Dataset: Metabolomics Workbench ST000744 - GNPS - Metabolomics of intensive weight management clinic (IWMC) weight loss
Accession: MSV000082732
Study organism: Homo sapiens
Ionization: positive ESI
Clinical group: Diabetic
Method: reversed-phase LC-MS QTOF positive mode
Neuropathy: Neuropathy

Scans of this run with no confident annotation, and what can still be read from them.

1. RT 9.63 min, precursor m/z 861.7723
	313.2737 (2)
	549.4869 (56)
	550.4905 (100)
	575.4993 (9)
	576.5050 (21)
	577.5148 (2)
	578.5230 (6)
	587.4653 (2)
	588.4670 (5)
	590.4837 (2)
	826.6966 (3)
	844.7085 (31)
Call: Best ion formula, uncertain: C54H102NO6+. The selected precursor is its M+1 isotope peak.

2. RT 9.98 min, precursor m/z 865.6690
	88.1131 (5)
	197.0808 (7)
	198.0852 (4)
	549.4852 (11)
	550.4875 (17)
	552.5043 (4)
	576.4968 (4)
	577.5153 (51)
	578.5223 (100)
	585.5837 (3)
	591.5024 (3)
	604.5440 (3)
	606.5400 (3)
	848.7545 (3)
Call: Best ion formula, uncertain: C53H94KO6+.
Peak formulas, by exact mass: 577.5153 C37H69O4+ | 550.4875 C37H67K+• | 549.4852 C35H65O4+ | 197.0808 C10H13O4+

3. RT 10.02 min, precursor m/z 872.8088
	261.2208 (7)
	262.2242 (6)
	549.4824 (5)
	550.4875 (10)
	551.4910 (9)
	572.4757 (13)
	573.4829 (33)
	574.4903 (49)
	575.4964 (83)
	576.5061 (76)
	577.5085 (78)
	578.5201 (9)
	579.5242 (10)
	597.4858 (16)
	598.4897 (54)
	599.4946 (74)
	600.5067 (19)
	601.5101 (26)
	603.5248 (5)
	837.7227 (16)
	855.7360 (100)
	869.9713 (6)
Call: Best ion formula, uncertain: C56H106NO5+. Another ion of the same compound would help confirm this.

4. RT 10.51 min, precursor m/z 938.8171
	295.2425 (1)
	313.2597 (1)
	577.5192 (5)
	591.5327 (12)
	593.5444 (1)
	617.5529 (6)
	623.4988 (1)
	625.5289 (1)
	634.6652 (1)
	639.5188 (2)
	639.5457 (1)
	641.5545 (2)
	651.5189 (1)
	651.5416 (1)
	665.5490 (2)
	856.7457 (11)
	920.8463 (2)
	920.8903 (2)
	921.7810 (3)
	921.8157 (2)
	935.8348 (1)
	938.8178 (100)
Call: Best ion formula, uncertain: C60H108NO6+. Likely class: Glycerolipids.
Peak formulas, by exact mass: 938.8178 precursor | 921.8157 C60H107NO5+• | 856.7457 C55H100O6+• | 665.5490 C44H73O4+ | 651.5189 C42H69NO4+• | 639.5188 C41H69NO4+• | 623.4988 C41H67O4+ | 591.5327 C38H71O4+ | 577.5192 C37H69O4+ | 295.2425 C22H31+

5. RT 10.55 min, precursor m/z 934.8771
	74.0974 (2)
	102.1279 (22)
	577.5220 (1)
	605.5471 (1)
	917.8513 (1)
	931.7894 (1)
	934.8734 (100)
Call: Low-mass fragments fit 102.1279 C6H16N+, 74.0974 C4H12N+.

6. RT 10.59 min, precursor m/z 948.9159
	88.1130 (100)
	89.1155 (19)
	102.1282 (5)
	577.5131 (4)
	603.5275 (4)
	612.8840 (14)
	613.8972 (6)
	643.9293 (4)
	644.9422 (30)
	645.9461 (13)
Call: Low-mass fragments fit 102.1282 C6H16N+, 88.1130 C5H14N+.

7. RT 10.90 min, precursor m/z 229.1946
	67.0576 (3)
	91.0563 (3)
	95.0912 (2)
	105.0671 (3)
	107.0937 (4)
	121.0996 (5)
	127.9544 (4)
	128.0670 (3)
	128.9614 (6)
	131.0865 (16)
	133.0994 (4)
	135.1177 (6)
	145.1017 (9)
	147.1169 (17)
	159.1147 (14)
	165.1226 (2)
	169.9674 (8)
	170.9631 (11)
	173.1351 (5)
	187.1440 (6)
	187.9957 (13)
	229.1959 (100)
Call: Best ion formula, uncertain: C17H25+.

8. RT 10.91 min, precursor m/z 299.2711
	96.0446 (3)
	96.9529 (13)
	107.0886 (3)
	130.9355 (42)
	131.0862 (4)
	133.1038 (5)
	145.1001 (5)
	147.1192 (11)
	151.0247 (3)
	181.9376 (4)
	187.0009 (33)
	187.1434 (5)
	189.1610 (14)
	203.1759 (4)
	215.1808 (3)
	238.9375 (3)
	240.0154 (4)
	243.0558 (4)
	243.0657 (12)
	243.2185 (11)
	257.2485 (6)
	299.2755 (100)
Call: Unknown.

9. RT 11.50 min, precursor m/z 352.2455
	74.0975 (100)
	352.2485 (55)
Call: Best ion formula, uncertain: C20H34NO4+. A better scan would help confirm this.

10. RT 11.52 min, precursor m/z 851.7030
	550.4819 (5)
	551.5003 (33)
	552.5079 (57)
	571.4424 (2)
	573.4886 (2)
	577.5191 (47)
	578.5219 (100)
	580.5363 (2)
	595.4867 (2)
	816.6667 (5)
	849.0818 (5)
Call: Best ion formula, uncertain: C53H96NaO6+.

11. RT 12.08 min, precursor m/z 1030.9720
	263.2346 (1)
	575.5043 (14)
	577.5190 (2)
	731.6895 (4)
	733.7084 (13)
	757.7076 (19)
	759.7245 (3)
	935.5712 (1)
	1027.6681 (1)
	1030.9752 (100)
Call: Best ion formula, uncertain: C66H128NO6+.
Peak formulas, by exact mass: 1030.9752 precursor | 759.7245 C50H95O4+ | 757.7076 C50H93O4+ | 733.7084 C48H93O4+ | 731.6895 C48H91O4+ | 577.5190 C37H69O4+ | 575.5043 C37H67O4+
